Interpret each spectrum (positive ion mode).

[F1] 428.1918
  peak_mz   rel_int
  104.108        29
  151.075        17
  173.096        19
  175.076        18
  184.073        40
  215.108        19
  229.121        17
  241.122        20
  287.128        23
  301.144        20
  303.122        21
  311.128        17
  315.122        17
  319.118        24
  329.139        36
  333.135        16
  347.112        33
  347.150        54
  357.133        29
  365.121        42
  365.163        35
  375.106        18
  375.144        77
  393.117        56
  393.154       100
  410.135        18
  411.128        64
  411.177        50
Mass differences fit H2O + NH3 to 393.154. Low-mass fragments fit 151.075 C9H11O2+, 104.108 C5H14NO+. Often a marker: 104.108 (choline); isomers are possible. Retention 4.3 min.

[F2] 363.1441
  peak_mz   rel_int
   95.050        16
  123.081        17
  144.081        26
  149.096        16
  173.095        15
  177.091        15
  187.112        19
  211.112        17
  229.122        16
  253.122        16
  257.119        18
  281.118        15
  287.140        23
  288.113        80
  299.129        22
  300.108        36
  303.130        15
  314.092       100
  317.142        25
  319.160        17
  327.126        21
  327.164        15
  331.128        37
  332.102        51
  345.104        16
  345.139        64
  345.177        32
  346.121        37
Mass differences fit CH5N to 332.102, CH2O2 + H2O to 299.129, C2H5NO2 to 288.113, C6H8O6 to 187.112. Low-mass fragments fit 144.081 C10H10N+, 95.050 C6H7O+. Retention 4.4 min.

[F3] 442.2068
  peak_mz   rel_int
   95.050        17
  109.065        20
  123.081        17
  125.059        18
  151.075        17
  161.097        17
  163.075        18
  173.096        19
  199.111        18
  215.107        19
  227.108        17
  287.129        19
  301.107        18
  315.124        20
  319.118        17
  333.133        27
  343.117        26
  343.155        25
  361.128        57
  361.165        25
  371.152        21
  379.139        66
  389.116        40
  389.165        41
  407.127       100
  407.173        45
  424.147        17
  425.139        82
Low-mass fragments fit 151.075 C9H11O2+, 125.059 C7H9O2+, 109.065 C7H9O+. Retention 4.4 min.

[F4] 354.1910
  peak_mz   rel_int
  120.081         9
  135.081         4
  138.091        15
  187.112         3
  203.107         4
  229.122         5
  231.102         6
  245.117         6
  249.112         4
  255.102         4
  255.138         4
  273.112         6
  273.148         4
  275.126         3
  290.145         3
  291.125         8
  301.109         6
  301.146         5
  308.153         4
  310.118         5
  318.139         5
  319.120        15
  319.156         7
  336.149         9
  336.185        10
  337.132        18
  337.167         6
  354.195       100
Low-mass fragments fit 138.091 C8H12NO+, 120.081 C8H10N+. Often a marker: 120.081 (phenylalanine immonium); isomers are possible. Retention 4.5 min.

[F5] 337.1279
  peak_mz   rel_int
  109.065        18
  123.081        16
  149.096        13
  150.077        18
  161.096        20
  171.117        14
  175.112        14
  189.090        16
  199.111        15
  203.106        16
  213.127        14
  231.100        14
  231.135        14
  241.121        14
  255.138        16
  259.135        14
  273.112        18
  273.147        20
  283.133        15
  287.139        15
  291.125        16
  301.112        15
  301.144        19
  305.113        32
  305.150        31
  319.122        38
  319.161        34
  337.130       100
Probably not a sample metabolite as such: calcium adduct ion, CaC14H26O5Na+. Estimated probability 0.55. Retention 4.5 min.

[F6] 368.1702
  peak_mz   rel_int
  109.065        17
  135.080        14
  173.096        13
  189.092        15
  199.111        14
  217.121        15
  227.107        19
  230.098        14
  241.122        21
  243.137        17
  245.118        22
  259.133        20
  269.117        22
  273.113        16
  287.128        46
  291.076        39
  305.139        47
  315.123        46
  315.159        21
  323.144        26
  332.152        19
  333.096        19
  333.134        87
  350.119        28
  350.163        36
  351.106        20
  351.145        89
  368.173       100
Candidate ion formulas, none certain: C18H26NO7+ (score 0.85, explains 60%). Under C18H26NO7+: main product ions: 351.145 C18H23O7+, 333.134 C18H21O6+, 315.123 C18H19O5+, 305.139 C17H21O5+, 287.128 C17H19O4+, 273.113 C16H17O4+, 269.117 C17H17O3+, 259.133 C16H19O3+, 245.118 C15H17O3+, 241.122 C16H17O2+, 227.107 C15H15O2+, 199.111 C14H15O+, 189.092 C12H13O2+, 109.065 C7H9O+. Mass differences fit NH3 to 351.145, H2O + NH3 to 333.134. Retention 4.5 min.

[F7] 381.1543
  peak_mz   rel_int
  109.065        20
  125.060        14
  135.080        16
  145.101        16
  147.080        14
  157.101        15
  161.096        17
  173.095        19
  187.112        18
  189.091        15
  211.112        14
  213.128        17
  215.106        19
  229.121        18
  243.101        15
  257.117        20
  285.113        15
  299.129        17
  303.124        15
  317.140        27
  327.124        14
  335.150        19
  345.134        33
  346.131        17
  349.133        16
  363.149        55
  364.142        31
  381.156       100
Ion formula C19H25O8+; adduct and structure open. Estimated probability 0.90. Retention 4.5 min.
Assigned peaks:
- 381.156 precursor
- 345.134 C19H21O6+
- 299.129 C18H19O4+
- 285.113 C17H17O4+
- 257.117 C16H17O3+
- 243.101 C15H15O3+
- 229.121 C15H17O2+
- 215.106 C14H15O2+
- 213.128 C15H17O+
- 211.112 C15H15O+
- 189.091 C12H13O2+
- 187.112 C13H15O+
- 157.101 C12H13+
- 147.080 C10H11O+
- 125.060 C7H9O2+
- 109.065 C7H9O+

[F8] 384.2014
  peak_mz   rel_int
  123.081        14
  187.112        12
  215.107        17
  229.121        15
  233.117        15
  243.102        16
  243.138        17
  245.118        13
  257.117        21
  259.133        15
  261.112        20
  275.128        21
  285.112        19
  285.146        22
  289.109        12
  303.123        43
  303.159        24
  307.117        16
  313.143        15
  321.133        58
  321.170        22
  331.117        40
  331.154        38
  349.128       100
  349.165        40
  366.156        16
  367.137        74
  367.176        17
Likely formula C19H26O7 ([M+NH4]+, ion C19H30NO7+). Estimated probability 0.97. Retention 4.6 min.
Assigned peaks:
- 367.176 C19H27O7+
- 349.165 C19H25O6+
- 331.154 C19H23O5+
- 321.170 C18H25O5+
- 321.133 C17H21O6+
- 313.143 C19H21O4+
- 307.117 C16H19O6+
- 303.159 C18H23O4+
- 303.123 C17H19O5+
- 285.112 C17H17O4+
- 275.128 C16H19O4+
- 259.133 C16H19O3+
- 257.117 C16H17O3+
- 243.138 C16H19O2+
- 233.117 C14H17O3+
- 187.112 C13H15O+

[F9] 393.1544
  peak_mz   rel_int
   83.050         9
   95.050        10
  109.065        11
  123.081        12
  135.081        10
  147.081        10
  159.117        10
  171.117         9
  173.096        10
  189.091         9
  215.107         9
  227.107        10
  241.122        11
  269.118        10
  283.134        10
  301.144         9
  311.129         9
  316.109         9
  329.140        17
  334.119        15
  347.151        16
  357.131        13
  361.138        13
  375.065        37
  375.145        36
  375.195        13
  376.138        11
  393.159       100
Mass differences fit H2O to 375.145. Low-mass fragments fit 171.117 C13H15+. Retention 4.6 min.

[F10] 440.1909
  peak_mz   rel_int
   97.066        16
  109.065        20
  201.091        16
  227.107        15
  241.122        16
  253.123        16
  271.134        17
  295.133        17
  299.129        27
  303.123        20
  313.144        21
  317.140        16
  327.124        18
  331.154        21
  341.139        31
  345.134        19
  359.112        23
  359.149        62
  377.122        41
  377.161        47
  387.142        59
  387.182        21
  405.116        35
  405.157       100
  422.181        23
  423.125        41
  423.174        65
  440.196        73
Mass differences fit H2O to 422.181. Low-mass fragments fit 109.065 C7H9O+. Retention 4.7 min.

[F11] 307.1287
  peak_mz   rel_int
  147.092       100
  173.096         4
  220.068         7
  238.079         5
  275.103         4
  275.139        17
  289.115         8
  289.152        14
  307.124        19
Tentative composition C15H19N2O5+. Estimated probability 0.56. Retention 4.7 min.
Assigned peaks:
- 275.103 C14H15N2O4+
- 147.092 C9H11N2+

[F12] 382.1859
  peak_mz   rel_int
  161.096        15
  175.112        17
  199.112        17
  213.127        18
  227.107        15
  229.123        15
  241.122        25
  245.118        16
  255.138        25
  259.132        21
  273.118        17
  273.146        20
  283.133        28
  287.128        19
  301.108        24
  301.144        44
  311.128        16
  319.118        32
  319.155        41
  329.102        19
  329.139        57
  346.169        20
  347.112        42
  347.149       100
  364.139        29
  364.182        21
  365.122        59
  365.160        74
Mass differences fit NH3 to 365.160, H2O + NH3 to 347.149. Retention 4.7 min.

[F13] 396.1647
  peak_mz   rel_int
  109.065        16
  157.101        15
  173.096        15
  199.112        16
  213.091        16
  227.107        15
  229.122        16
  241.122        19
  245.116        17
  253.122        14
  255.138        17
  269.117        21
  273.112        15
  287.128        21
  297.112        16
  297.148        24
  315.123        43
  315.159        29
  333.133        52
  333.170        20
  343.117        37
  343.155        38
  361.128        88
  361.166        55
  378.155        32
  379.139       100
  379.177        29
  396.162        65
Mass differences fit NH3 to 379.139, H2O to 378.155, H2O + NH3 to 361.128. Low-mass fragments fit 157.101 C12H13+, 109.065 C7H9O+. Retention 4.7 min.

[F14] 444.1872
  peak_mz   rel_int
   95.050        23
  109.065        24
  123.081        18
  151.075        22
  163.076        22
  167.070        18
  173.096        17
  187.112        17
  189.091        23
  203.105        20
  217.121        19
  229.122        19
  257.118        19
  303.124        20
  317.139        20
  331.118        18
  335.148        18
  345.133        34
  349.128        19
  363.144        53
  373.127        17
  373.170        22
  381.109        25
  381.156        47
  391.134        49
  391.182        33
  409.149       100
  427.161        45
Likely metal adduct ion. Estimated probability 0.53. Retention 4.8 min.

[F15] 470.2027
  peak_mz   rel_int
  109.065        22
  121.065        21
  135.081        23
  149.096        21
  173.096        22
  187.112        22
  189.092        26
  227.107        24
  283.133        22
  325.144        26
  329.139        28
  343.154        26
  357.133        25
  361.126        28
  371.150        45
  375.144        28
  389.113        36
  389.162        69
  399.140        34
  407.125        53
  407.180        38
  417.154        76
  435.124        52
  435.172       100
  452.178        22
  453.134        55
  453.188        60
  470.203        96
Ion formula C22H32NO10+; adduct and structure open. Estimated probability 0.97. Retention 4.8 min.
Assigned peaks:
- 470.203 precursor
- 417.154 C22H25O8+
- 407.180 C17H29NO10+•
- 375.144 C20H23O7+
- 371.150 C21H23O6+
- 357.133 C20H21O6+
- 343.154 C20H23O5+
- 329.139 C19H21O5+
- 325.144 C20H21O4+
- 227.107 C15H15O2+
- 189.092 C12H13O2+
- 187.112 C13H15O+
- 121.065 C8H9O+
- 109.065 C7H9O+

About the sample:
Source given for the study: environmental samples
Instrument: Q Exactive
Preparation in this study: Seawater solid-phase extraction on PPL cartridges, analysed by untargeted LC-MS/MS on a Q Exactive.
Material: coastal sea water DOM
Extract: PPL solid-phase extraction
Study: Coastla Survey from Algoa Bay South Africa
